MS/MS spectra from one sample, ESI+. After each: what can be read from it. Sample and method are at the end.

{"id": "F1", "parent_mz": 702.4707, "masses": [60.082, 71.074, 86.097, 98.985, 104.107, 125.000, 184.073, 702.470], "heights": [7, 3, 32, 3, 3, 22, 100, 9], "ann": ["C3H10N+", "", "C5H12N+", "", "", "C2H6O4P+", "C5H15NO4P+", "C37H69NO9P+ precursor"]}
-> Tentative composition C37H69NO9P+. CE 27.5.

{"id": "F2", "parent_mz": 704.4495, "masses": [60.082, 71.074, 86.097, 98.985, 104.107, 125.000, 184.073, 704.450], "heights": [7, 4, 33, 4, 3, 21, 100, 16], "ann": ["C3H10N+", "", "C5H12N+", "", "", "C2H6O4P+", "C5H15NO4P+", "C36H67NO10P+ precursor"]}
-> A weak lead: PC 28:3;O2, C36H66NO10P, [M+H]+. CE 27.5.

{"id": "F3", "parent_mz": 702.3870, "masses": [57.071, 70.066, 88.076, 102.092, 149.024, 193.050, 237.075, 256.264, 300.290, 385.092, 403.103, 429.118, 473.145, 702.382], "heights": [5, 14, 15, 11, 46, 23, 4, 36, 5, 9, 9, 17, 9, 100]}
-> Low-mass fragments fit 102.092 C5H12NO+, 88.076 C4H10NO+. Formula candidates: C38H56NO11+ (79% of fragment height). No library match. CE 27.5.

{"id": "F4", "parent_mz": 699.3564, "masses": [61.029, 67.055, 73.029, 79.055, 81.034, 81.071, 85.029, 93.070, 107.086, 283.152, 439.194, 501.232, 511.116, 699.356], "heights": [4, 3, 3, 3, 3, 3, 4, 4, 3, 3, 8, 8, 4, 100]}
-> Low-mass fragments fit 107.086 C8H11+, 93.070 C7H9+, 81.034 C5H5O+, 79.055 C6H7+, 73.029 C3H5O2+, 67.055 C5H7+. No formula scored well. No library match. CE 27.5.

{"id": "F5", "parent_mz": 697.3409, "masses": [61.029, 69.034, 73.029, 79.055, 81.034, 81.071, 85.029, 91.055, 97.029, 105.070, 193.122, 251.126, 469.205, 697.341], "heights": [4, 3, 3, 2, 4, 2, 7, 3, 4, 2, 2, 2, 12, 100], "ann": ["C2H5O2+", "C4H5O+", "C3H5O2+", "C6H7+", "C5H5O+", "C6H9+", "C4H5O2+", "C7H7+", "C5H5O2+", "C8H9+", "C12H17O2+", "C12H20NaO4+", "C21H34NaO10+", "C33H54NaO14+ precursor"]}
-> A weak lead: MGDG 24:4;O4, C33H54O14, [M+Na]+. CE 27.5.

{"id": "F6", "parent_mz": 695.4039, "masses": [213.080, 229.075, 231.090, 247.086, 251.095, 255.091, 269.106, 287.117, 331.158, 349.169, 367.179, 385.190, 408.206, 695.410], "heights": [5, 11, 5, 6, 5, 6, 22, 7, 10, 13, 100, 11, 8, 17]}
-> Formula candidates: C36H60N2O9P+ (94% of fragment height). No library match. CE 27.5.

{"id": "F7", "parent_mz": 695.3254, "masses": [61.029, 79.055, 81.034, 81.071, 85.029, 91.055, 93.070, 97.029, 135.117, 163.112, 249.110, 467.188, 469.205, 695.324], "heights": [3, 3, 4, 3, 5, 4, 3, 5, 3, 4, 7, 9, 9, 100], "ann": ["C2H5O2+", "C6H7+", "C5H5O+", "C6H9+", "C4H5O2+", "C7H7+", "C7H9+", "C5H5O2+", "C10H15+", "C11H15O+", "C12H18NaO4+", "", "C21H34NaO10+", "C33H52NaO14+ precursor"]}
-> Tentative composition C33H52NaO14+. CE 27.5.

{"id": "F8", "parent_mz": 695.2924, "masses": [168.066, 211.087, 225.102, 239.118, 253.097, 267.113, 295.108, 313.118, 341.113, 373.139, 374.143], "heights": [3, 4, 4, 7, 5, 10, 6, 33, 12, 100, 2], "ann": ["", "", "", "C15H15N2O+", "C15H13N2O2+", "C16H15N2O2+", "C17H15N2O3+", "C17H17N2O4+", "C18H17N2O5+", "C19H21N2O6+", ""]}
-> C35H43N4O11+; most likely C35H42N4O11 as [M+H]+. No structure assigned. Class: Tetrapyrroles and derivatives. CE 27.5.

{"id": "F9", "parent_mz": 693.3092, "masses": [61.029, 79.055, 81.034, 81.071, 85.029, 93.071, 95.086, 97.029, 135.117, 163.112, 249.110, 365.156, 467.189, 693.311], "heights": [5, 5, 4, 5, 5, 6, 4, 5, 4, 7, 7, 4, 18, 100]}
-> Low-mass fragments fit 163.112 C11H15O+, 97.029 C5H5O2+, 95.086 C7H11+, 93.071 C7H9+, 85.029 C4H5O2+, 81.071 C6H9+, 81.034 C5H5O+, 79.055 C6H7+. No formula scored well. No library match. CE 27.5.

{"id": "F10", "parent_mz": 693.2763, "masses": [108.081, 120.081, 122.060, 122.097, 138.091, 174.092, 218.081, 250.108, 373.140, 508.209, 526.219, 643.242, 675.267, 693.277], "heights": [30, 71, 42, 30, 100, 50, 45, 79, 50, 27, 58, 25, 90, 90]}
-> Mass differences fit H2O to 675.267. Low-mass fragments fit 138.091 C8H12NO+, 122.097 C8H12N+, 122.060 C7H8NO+, 120.081 C8H10N+, 108.081 C7H10N+. Commonly read as 120.081 (phenylalanine immonium), though other structures fit. Formula candidates: C35H41N4O11+ (100% of fragment height). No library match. CE 27.5.

{"id": "F11", "parent_mz": 692.3852, "masses": [67.055, 79.055, 81.034, 81.071, 83.086, 85.029, 91.055, 95.050, 193.122, 211.133, 267.159, 285.170, 477.285, 495.295], "heights": [28, 29, 81, 32, 28, 35, 41, 32, 61, 99, 42, 100, 31, 84], "ann": ["C5H7+", "C6H7+", "C5H5O+", "C6H9+", "C6H11+", "C4H5O2+", "C7H7+", "C6H7O+", "C12H17O2+", "C12H19O3+", "C15H23O4+", "C15H25O5+", "", "C27H43O8+"]}
-> A weak lead: MGDG 24:4;O4, C33H54O14, [M+NH4]+. CE 27.5.

{"id": "F12", "parent_mz": 691.3540, "masses": [67.055, 69.071, 79.055, 81.071, 91.055, 93.070, 95.086, 97.065, 105.070, 119.086, 131.086, 133.102, 275.201, 349.237], "heights": [14, 11, 12, 17, 15, 14, 10, 14, 21, 10, 8, 12, 21, 100], "ann": ["C5H7+", "C5H9+", "C6H7+", "C6H9+", "C7H7+", "C7H9+", "C7H11+", "C6H9O+", "C8H9+", "C9H11+", "C10H11+", "C10H13+", "C18H27O2+", "C21H33O4+"]}
-> C33H55O15+; most likely C33H54O15 as [M+H]+. No structure assigned. CE 27.5.

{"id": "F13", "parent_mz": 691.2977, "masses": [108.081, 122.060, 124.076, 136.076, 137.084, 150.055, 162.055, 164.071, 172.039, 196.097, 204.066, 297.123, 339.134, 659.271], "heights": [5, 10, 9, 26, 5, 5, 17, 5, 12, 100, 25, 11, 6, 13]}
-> Mass differences fit CH4O to 659.271. Low-mass fragments fit 136.076 C8H10NO+, 124.076 C7H10NO+, 122.060 C7H8NO+, 108.081 C7H10N+. Commonly read as 136.076 (tyrosine immonium), though other structures fit. Formula candidates: C37H47N4O5S2+ (100% of fragment height). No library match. CE 27.5.

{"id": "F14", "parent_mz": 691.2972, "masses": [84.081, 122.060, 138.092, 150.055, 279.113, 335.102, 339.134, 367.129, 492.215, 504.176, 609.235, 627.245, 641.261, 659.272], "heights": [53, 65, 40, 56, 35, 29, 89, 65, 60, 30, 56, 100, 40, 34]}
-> Mass differences fit CH4O to 659.272. Low-mass fragments fit 138.092 C8H12NO+, 122.060 C7H8NO+, 84.081 C5H10N+. Commonly read as 84.081 (lysine or pipecolate immonium), though other structures fit. Formula candidates: C36H43N4O10+ (96% of fragment height). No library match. CE 27.5.

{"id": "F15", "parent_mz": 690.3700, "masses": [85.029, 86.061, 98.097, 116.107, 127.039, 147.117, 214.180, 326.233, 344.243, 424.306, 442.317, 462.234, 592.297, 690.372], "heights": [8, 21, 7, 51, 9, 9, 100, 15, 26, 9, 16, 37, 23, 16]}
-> Formula candidates: C33H56NO14+ (93% of fragment height). If C33H56NO14+: fragments: 592.297 C27H46NO13+, 462.234 C21H36NO10+, 442.317 C24H44NO6+, 424.306 C24H42NO5+, 344.243 C18H34NO5+, 326.233 C18H32NO4+, 214.180 C12H24NO2+, 147.117 C11H15+, 127.039 C6H7O3+, 85.029 C4H5O2+. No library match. CE 27.5.

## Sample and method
Study organism: Calystegia hederacea
Mass spectrometer: Q Exactive
Title: Reference metabolome of Calystegia hederacea, several tissues, redundant spectra removed
